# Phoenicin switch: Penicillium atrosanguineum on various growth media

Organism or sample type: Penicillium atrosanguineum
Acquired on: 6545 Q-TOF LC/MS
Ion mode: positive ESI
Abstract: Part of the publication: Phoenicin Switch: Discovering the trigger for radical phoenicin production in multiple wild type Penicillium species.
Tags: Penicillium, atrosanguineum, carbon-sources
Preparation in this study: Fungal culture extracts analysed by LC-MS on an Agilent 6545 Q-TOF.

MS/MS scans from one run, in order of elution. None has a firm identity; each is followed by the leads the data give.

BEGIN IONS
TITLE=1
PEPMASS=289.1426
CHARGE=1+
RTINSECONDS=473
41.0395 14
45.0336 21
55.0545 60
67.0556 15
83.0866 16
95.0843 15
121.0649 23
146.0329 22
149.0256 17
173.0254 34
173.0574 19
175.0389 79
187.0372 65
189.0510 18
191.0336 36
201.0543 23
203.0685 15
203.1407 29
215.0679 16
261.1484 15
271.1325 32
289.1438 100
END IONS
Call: Ion formula C17H21O4+; adduct and structure open.

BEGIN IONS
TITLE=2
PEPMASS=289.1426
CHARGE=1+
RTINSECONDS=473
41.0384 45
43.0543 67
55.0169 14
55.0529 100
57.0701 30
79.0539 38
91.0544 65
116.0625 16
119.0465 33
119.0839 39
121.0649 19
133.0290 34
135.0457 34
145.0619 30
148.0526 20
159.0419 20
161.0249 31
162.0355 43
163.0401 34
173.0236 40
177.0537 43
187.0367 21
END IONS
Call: Tentative composition C17H21O4+. (p = 0.85).
Peak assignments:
- 177.0537 C10H9O3+
- 148.0526 C9H8O2+•
- 133.0290 C8H5O2+
- 121.0649 C8H9O+
- 116.0625 C9H8+•
- 91.0544 C7H7+
- 79.0539 C6H7+
- 57.0701 C4H9+
- 55.0169 C3H3O+
- 43.0543 C3H7+
- 41.0384 C3H5+

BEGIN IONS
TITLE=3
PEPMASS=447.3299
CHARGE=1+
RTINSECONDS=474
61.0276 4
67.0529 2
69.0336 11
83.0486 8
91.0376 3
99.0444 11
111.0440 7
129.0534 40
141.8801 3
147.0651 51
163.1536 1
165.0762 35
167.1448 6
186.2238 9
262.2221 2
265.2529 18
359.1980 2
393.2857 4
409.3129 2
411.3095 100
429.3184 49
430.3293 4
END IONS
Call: C24H47O7+; most likely C24H46O7 as [M+H]+. No structure assigned. A better scan would help confirm this. (p = 0.74).
Peak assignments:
- 411.3095 C24H43O5+
- 393.2857 C20H41O7+
- 265.2529 C18H33O+
- 165.0762 C6H13O5+
- 147.0651 C6H11O4+
- 111.0440 C6H7O2+
- 99.0444 C5H7O2+
- 83.0486 C5H7O+
- 69.0336 C4H5O+
